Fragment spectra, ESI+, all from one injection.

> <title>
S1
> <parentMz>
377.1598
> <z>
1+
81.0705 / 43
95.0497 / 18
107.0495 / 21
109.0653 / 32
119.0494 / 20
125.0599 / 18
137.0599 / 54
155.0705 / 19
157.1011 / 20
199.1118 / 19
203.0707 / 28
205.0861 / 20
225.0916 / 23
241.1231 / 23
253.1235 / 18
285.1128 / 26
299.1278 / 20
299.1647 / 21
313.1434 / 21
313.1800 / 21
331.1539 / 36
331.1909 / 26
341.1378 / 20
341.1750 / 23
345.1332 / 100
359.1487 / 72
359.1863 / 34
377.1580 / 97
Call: Small ions: 155.0705 C8H11O3+, 125.0599 C7H9O2+, 109.0653 C7H9O+, 107.0495 C7H7O+, 95.0497 C6H7O+, 81.0705 C6H9+. tR 433 s.

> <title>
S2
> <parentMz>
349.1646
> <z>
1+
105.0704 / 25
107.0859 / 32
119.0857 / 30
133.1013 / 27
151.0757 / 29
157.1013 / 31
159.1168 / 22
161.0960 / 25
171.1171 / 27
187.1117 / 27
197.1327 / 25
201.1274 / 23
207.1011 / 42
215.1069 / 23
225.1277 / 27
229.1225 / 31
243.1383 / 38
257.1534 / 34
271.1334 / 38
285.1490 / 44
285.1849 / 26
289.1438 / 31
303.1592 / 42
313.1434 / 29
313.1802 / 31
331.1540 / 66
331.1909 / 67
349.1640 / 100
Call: Fragment formulas: 303.1592 C18H23O4+, 285.1490 C18H21O3+, 271.1334 C17H19O3+. Likely formula C19H24O6 ([M+H]+, ion C19H25O6+). tR 445 s.

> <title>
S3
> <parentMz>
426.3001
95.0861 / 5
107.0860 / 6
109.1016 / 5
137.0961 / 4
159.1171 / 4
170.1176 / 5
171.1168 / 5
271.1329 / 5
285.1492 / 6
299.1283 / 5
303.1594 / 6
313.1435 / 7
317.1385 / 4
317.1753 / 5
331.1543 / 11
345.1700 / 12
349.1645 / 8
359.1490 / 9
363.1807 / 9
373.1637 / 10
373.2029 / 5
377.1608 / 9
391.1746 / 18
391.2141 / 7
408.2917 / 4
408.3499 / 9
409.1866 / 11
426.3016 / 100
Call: Losses from the precursor: H2O to 408.2917. Small ions: 159.1171 C12H15+, 109.1016 C8H13+, 107.0860 C8H11+, 95.0861 C7H11+. tR 454 s.

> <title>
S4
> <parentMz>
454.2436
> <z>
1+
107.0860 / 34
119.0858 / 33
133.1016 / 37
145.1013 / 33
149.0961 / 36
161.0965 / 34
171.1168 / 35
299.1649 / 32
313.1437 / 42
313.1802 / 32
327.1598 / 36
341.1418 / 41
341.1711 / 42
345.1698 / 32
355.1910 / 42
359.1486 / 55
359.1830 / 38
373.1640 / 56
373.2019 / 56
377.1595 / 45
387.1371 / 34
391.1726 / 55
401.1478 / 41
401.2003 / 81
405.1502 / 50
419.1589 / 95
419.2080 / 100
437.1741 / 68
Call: Assigned ions: 419.2080 C23H31O7+, 373.2019 C22H29O5+, 355.1910 C22H27O4+. Likely formula C23H32O8 ([M+NH4]+, ion C23H36NO8+). tR 434 s.

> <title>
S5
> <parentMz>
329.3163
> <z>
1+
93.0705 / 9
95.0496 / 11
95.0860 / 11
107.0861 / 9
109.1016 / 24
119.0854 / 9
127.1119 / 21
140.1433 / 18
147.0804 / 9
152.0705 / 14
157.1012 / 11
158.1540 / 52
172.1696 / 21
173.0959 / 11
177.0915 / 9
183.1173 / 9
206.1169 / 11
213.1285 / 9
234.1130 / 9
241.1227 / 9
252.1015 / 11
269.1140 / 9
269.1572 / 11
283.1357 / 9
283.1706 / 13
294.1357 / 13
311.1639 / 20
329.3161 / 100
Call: Composition C19H41N2O2+; not identified further. This scan alone may not settle the call. tR 452 s.

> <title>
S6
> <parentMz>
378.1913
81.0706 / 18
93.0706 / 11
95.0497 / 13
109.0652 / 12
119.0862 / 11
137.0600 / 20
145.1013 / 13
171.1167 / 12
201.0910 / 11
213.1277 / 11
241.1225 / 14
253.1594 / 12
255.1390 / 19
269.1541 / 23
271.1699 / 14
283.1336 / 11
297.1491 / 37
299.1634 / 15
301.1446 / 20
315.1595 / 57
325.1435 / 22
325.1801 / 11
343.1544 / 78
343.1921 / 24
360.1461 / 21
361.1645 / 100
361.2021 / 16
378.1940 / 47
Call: Peaks explained: 343.1544 C20H23O5+, 325.1435 C20H21O4+, 315.1595 C19H23O4+, 301.1446 C18H21O4+, 297.1491 C19H21O3+, 269.1541 C18H21O2+. Likely formula C20H24O6 ([M+NH4]+, ion C20H28NO6+). tR 438 s.

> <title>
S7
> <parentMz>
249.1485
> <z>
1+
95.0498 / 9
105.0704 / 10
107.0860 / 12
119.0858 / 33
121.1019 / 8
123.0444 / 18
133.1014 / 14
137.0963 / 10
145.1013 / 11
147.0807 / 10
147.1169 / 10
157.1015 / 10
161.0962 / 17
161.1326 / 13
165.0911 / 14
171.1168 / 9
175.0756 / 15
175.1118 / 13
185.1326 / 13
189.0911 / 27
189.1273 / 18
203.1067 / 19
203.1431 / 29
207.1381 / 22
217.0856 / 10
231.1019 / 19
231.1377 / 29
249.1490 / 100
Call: Assigned ions: 203.1431 C14H19O+, 189.0911 C12H13O2+, 119.0858 C9H11+. Likely formula C15H20O3 ([M+H]+, ion C15H21O3+). tR 450 s.

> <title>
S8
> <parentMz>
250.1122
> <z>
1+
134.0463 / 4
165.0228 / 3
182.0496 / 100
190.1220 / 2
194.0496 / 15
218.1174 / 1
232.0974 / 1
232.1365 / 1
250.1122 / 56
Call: Tentatively N-(3-methylbut-2-enyl)-2-methylsulfanyl-7H-purin-6-amine, CSc1nc(NCC=C(C)C)c2[nH]cnc2n1 (C11H15N5S, [M+H]+). tR 430 s.
Possible structures for C11H15N5S [M+H]+ (probability): N-(3-methylbut-2-enyl)-2-methylsulfanyl-7H-purin-6-amine, CSc1nc(NCC=C(C)C)c2[nH]cnc2n1 0.61 | something else 0.39

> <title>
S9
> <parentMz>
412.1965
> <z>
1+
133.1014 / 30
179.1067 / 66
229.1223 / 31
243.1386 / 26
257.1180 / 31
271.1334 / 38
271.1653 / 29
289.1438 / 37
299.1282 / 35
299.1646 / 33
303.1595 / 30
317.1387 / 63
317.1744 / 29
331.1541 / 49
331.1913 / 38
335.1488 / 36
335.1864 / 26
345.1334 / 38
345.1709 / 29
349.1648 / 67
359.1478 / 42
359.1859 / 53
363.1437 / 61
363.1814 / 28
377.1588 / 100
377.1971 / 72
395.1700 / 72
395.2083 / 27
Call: Main product ions: 349.1648 C19H25O6+, 317.1387 C18H21O5+, 179.1067 C11H15O2+. Likely formula C20H26O8 ([M+NH4]+, ion C20H30NO8+). tR 445 s.

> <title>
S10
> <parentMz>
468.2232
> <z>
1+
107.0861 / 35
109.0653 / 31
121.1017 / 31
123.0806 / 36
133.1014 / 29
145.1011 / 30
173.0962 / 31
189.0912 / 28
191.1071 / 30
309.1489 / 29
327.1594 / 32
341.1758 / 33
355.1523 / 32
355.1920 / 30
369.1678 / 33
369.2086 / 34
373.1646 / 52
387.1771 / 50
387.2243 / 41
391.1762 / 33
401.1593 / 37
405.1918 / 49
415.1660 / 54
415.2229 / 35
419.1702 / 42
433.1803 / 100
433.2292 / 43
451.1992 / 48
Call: Fragment formulas: 451.1992 C23H31O9+, 419.1702 C22H27O8+, 405.1918 C22H29O7+, 341.1758 C21H25O4+, 123.0806 C8H11O+, 107.0861 C8H11+. Composition C23H34NO9+; not identified further. tR 435 s.

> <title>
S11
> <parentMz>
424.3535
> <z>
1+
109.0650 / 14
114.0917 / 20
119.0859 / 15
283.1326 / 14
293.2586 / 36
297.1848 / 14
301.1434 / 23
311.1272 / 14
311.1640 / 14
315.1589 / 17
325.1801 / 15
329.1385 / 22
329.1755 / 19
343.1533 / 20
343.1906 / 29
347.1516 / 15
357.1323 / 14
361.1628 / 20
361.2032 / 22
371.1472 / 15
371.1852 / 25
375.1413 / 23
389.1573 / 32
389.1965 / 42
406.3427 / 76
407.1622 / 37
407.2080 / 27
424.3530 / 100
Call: Composition C24H46N3O3+; not identified further. This scan alone may not settle the call. Some main peaks are unassigned, so the spectrum may be mixed. tR 456 s.

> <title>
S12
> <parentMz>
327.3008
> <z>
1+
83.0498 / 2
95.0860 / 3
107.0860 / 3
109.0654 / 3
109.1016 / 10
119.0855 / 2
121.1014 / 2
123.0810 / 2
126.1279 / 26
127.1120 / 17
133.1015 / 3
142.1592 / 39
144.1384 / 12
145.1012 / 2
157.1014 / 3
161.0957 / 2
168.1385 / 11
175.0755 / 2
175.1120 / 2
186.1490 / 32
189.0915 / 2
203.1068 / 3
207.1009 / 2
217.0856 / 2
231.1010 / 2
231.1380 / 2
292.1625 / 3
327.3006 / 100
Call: Assigned ions: 186.1490 C10H20NO2+, 142.1592 C9H20N+, 127.1120 C8H15O+, 126.1279 C8H16N+. Ion formula probably C19H39N2O2+. tR 442 s.

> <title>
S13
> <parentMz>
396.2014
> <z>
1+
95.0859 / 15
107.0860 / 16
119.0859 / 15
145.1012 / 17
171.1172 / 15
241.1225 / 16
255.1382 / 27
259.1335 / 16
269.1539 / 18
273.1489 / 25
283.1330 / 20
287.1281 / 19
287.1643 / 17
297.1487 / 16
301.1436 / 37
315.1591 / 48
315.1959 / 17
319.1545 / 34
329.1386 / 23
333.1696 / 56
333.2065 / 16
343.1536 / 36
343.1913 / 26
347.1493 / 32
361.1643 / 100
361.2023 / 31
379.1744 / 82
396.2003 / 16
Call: Fragment formulas: 347.1493 C19H23O6+, 319.1545 C18H23O5+, 315.1591 C19H23O4+, 301.1436 C18H21O4+, 273.1489 C17H21O3+, 255.1382 C17H19O2+. Likely formula C20H26O7 ([M+NH4]+, ion C20H30NO7+). tR 453 s.

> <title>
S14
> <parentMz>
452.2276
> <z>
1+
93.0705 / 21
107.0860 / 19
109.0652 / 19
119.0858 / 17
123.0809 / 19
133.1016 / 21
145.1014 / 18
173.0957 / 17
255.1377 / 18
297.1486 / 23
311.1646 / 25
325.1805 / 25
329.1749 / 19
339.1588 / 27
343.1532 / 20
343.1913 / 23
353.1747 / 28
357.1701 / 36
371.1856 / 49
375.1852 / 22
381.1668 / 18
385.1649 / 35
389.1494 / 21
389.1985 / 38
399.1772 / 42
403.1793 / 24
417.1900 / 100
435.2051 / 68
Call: Fragment formulas: 389.1985 C22H29O6+, 371.1856 C22H27O5+. Likely formula C23H30O8 ([M+NH4]+, ion C23H34NO8+). tR 446 s.

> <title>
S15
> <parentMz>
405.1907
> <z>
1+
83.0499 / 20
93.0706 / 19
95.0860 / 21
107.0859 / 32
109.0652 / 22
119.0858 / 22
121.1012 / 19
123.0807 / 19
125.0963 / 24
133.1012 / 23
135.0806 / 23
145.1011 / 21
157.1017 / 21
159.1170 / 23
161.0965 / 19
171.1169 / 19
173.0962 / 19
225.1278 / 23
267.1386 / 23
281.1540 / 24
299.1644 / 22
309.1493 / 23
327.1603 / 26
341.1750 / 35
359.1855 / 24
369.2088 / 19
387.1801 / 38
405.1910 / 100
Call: Main product ions: 341.1750 C21H25O4+, 327.1603 C20H23O4+, 107.0859 C8H11+. Likely formula C22H28O7 ([M+H]+, ion C22H29O7+). tR 448 s.

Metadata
Source given for the study: environmental samples
Acquired on: Q Exactive
Preparation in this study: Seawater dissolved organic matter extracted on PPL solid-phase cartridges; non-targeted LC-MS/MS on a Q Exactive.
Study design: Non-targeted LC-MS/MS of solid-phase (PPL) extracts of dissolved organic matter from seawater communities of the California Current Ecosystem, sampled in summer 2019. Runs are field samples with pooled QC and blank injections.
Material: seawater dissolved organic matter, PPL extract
Extract: PPL solid-phase extraction
Setting: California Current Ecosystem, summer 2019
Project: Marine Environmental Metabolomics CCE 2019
